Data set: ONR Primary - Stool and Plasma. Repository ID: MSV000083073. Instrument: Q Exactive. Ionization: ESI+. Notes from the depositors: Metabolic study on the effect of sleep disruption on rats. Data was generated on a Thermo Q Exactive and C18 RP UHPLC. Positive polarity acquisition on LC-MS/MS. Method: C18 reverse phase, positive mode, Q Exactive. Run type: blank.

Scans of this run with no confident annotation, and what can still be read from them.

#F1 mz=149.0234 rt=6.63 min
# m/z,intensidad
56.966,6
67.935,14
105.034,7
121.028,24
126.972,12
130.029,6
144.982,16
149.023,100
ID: Best ion formula, uncertain: C8H5O3+.

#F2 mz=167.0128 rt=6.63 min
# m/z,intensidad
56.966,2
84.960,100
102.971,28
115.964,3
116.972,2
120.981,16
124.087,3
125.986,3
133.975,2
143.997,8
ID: Likely inorganic or metal-containing ion. Confidence 0.80.

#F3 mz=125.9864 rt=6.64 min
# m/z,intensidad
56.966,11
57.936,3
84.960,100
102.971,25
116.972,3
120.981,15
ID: Probably not a sample metabolite as such: calcium adduct ion, CaC3H4NO2+. Confidence 0.65.
